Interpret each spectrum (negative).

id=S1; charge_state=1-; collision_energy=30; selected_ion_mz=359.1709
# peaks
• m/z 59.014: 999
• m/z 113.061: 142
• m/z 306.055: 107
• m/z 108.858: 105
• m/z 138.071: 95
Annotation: Ion formula probably C17H27O8-. RT 912 s.
Peak assignments: m/z 59.014 C2H3O2-; m/z 113.061 C6H9O2-

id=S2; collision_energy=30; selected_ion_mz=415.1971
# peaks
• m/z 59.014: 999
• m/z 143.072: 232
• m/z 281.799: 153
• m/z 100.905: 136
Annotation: Ion formula C20H31O9-; adduct and structure open. This scan alone may not settle the call. The spectrum may be mixed. RT 912 s.
Peak assignments: m/z 59.014 C2H3O2-; m/z 143.072 C7H11O3-

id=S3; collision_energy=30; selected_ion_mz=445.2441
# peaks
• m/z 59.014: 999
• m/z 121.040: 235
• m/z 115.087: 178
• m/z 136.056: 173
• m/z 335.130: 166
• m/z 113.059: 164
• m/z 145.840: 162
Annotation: Ion formula probably C22H37O9-. This scan alone may not settle the call. The spectrum may be mixed. RT 913 s.

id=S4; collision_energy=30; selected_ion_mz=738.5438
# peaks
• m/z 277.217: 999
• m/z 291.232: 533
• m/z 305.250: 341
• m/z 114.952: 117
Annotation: Ion formula probably C42H77NO7P-. Likely class: Glycerophospholipids. RT 913 s.
Peak assignments: m/z 277.217 C18H29O2-; m/z 291.232 C19H31O2-

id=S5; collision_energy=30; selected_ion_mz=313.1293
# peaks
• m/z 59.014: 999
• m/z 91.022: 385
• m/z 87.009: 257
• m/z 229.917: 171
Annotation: Ion formula probably C15H21O7-. This scan alone may not settle the call. The spectrum may be mixed. RT 913 s.
Peak assignments: m/z 59.014 C2H3O2-; m/z 87.009 C3H3O3-

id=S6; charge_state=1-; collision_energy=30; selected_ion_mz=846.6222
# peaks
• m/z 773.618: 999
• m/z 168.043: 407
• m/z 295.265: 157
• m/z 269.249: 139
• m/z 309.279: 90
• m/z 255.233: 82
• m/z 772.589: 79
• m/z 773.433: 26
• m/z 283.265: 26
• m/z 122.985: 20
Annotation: Ion formula C46H89NO10P-; adduct and structure open. RT 913 s.

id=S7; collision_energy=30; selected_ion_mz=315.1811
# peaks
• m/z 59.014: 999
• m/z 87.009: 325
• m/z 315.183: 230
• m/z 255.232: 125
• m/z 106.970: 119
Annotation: Ion formula probably C16H27O6-. The spectrum may be mixed. RT 913 s.
Peak assignments: m/z 59.014 C2H3O2-; m/z 87.009 C3H3O3-; m/z 315.183 precursor

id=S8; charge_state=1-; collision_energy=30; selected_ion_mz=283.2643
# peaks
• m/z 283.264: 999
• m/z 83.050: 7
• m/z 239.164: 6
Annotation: Ion formula C18H35O2-; adduct and structure open. This scan alone may not settle the call. RT 913 s.
Peak assignments: m/z 83.050 C5H7O-; m/z 283.264 precursor

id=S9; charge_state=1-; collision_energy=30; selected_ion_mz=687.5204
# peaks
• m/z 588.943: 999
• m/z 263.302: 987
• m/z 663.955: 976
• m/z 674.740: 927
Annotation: Likely inorganic or metal-containing ion. RT 914 s.

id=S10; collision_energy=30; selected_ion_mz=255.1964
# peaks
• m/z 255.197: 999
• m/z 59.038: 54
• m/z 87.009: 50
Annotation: Ion formula C15H27O3-; adduct and structure open. This scan alone may not settle the call. The spectrum may be mixed. RT 914 s.

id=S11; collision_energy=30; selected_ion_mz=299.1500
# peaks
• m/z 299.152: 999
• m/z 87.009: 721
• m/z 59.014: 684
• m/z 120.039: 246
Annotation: Ion formula C15H23O6-; adduct and structure open. This scan alone may not settle the call. The spectrum may be mixed. RT 914 s.
Peak assignments: m/z 59.014 C2H3O2-; m/z 87.009 C3H3O3-; m/z 299.152 precursor

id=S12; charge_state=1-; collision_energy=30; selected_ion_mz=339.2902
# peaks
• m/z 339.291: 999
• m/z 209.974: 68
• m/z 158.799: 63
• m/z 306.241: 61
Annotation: Ion formula probably C21H39O3-. The spectrum may be mixed. RT 914 s.

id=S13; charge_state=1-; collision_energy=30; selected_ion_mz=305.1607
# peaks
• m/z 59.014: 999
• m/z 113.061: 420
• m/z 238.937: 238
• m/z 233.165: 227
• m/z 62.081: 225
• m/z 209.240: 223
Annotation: Ion formula C14H25O7-; adduct and structure open. This scan alone may not settle the call. RT 915 s.
Peak assignments: m/z 59.014 C2H3O2-; m/z 113.061 C6H9O2- loss of C8H16O5

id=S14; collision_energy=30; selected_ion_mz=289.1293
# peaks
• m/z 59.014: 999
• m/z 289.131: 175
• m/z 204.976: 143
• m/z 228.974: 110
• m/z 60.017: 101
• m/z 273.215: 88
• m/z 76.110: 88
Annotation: Ion formula C13H21O7-; adduct and structure open. This scan alone may not settle the call. The spectrum may be mixed. RT 915 s.
Peak assignments: m/z 59.014 C2H3O2-; m/z 289.131 precursor

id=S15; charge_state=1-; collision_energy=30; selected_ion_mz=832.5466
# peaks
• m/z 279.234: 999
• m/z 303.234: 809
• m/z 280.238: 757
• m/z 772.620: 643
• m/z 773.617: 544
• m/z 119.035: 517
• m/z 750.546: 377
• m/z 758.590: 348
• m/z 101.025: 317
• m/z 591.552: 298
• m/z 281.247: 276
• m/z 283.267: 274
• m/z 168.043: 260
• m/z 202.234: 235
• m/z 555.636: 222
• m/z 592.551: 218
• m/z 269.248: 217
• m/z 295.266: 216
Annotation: Ion formula probably C45H80NNaO9P-. The spectrum may be mixed. RT 915 s.
Peak assignments: m/z 101.025 C4H5O3-; m/z 119.035 C4H7O4-; m/z 269.248 C17H33O2-; m/z 279.234 C18H31O2-; m/z 591.552 C42H71O-; m/z 750.546 C43H77NO7P- loss of C2H3NaO2

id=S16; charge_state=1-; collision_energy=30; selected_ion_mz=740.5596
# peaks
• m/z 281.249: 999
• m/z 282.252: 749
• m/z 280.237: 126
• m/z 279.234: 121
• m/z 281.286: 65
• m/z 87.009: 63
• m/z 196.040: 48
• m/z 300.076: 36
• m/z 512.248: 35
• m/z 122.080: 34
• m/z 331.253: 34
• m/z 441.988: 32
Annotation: Probably PC O-34:3, C42H80NO7P, as [M-H]-. RT 915 s.
Peak assignments: m/z 87.009 C3H3O3-; m/z 279.234 C18H31O2-; m/z 281.249 C18H33O2-; m/z 281.286 C19H37O-

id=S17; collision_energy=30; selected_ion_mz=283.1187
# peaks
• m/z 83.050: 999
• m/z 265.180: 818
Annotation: Ion formula probably C14H19O6-. This scan alone may not settle the call. The spectrum may be mixed. RT 916 s.
Peak assignments: m/z 83.050 C5H7O-

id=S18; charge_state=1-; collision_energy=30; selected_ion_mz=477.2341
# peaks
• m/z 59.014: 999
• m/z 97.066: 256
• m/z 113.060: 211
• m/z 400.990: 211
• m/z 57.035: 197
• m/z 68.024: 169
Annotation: Ion formula probably C22H37O11-. RT 916 s.
Peak assignments: m/z 57.035 C3H5O-; m/z 59.014 C2H3O2-; m/z 97.066 C6H9O-; m/z 113.060 C6H9O2-

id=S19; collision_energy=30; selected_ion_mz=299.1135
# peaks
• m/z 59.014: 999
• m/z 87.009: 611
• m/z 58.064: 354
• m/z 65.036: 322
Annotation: Ion formula probably C14H19O7-. The spectrum may be mixed. RT 916 s.
Peak assignments: m/z 59.014 C2H3O2-; m/z 87.009 C3H3O3-

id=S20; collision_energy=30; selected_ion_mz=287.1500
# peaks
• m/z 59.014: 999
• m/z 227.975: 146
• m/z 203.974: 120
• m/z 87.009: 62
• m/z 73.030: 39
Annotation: Ion formula probably C14H23O6-. The spectrum may be mixed. RT 916 s.
Peak assignments: m/z 59.014 C2H3O2-; m/z 87.009 C3H3O3-

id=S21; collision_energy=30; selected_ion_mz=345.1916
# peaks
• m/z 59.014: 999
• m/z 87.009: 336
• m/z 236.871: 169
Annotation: Ion formula probably C17H29O7-. The spectrum may be mixed. RT 916 s.
Peak assignments: m/z 59.014 C2H3O2-; m/z 87.009 C3H3O3-

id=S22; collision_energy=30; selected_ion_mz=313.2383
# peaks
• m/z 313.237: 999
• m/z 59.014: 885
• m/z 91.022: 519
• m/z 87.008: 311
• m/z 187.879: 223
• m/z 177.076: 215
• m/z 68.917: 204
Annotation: Ion formula C18H33O4-; adduct and structure open. This scan alone may not settle the call. The spectrum may be mixed. RT 916 s.
Peak assignments: m/z 59.014 C2H3O2-; m/z 87.008 C3H3O3-; m/z 313.237 precursor

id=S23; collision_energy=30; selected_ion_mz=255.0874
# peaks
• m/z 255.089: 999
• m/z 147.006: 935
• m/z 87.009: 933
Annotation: Ion formula C12H15O6-; adduct and structure open. This scan alone may not settle the call. The spectrum may be mixed. RT 916 s.

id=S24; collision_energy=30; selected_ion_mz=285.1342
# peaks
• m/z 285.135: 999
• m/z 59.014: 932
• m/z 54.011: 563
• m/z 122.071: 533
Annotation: Ion formula probably C14H21O6-. This scan alone may not settle the call. The spectrum may be mixed. RT 916 s.
Peak assignments: m/z 59.014 C2H3O2-; m/z 285.135 precursor

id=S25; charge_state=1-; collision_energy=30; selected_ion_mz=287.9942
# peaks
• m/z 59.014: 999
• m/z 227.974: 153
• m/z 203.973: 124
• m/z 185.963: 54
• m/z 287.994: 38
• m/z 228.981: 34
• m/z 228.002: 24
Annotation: Precursor loses C2H4O2 to 227.974. Formula candidates: C8H8N3O5P2- (93% of fragment height); C6H11NO8PS- (93% of fragment height). The first would be C8H9N3O5P2 as [M-H]-. Under C8H8N3O5P2-: main product ions: 227.974 C6H4N3O3P2-, 203.973 C4H4N3O3P2-, 59.014 C2H3O2-. RT 917 s.

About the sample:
Source: Caenorhabditis elegans
Instrument: Thermo Orbitrap ID-X Tribrid
Study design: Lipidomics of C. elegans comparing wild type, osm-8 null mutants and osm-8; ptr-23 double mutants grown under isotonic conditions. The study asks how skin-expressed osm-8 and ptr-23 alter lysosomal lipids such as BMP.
Sample metadata: genotype: osm-8(dr170) ptr-23(dr180) double mutant; time: day 1 adult; material: whole worms (day 1 adults); medium: NGM plates with OP50, 51 mM NaCl; method: negative mode lipidomics, C18
Study: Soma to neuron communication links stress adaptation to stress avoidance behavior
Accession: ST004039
